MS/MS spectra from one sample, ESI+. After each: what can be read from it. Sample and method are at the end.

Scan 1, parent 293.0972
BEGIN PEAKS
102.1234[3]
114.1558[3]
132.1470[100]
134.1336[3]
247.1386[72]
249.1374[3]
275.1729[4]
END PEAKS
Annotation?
Best ion formula, uncertain: C10H17N2O8+. This ion alone may not settle the call. Some main peaks are unassigned, so the spectrum may be mixed. Elutes at 3.8 min.

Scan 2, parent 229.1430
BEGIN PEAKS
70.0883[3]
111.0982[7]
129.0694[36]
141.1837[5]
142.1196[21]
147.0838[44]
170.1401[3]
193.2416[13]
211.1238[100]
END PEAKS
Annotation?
Best ion formula, uncertain: C12H21O4+. This scan alone may not settle the call. Some main peaks are unassigned, so the spectrum may be mixed. Elutes at 3.8 min.

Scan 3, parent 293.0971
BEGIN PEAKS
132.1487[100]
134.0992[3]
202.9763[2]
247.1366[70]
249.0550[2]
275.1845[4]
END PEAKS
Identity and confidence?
Best ion formula, uncertain: C10H17N2O8+. This ion alone may not settle the call. Some main peaks are unassigned, so the spectrum may be mixed. Elutes at 3.7 min.

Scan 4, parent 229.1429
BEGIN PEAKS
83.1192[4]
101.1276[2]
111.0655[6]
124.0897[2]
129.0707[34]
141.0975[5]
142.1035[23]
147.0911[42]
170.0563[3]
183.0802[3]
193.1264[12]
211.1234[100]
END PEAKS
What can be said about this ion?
Best ion formula, uncertain: C12H21O4+. This scan alone may not settle the call. Some main peaks are unassigned, so the spectrum may be mixed. Elutes at 3.7 min.

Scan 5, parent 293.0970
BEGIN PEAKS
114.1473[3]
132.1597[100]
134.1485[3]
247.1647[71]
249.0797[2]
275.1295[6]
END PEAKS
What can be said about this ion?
Best ion formula, uncertain: C10H17N2O8+. This ion alone may not settle the call. Some main peaks are unassigned, so the spectrum may be mixed. Elutes at 3.7 min.

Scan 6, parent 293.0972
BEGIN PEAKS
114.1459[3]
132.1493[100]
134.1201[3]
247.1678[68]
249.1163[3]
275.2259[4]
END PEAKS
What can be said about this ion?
Best ion formula, uncertain: C10H17N2O8+. This ion alone may not settle the call. Some main peaks are unassigned, so the spectrum may be mixed. Elutes at 3.8 min.

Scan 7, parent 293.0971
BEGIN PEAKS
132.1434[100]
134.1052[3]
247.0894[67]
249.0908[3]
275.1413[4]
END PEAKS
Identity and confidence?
Best ion formula, uncertain: C10H17N2O8+. This ion alone may not settle the call. Some main peaks are unassigned, so the spectrum may be mixed. Elutes at 3.7 min.

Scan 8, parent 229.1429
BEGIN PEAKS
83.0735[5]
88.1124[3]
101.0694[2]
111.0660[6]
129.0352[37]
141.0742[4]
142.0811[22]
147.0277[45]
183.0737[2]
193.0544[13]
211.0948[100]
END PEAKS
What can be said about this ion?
Best ion formula, uncertain: C12H21O4+. This scan alone may not settle the call. Some main peaks are unassigned, so the spectrum may be mixed. Elutes at 3.8 min.

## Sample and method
Organism: Homo sapiens
Mass spectrometer: LTQ Orbitrap Velos (Thermo Scientific)
Study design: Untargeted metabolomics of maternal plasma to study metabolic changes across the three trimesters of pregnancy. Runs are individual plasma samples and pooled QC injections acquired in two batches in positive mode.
Material: maternal plasma
Project: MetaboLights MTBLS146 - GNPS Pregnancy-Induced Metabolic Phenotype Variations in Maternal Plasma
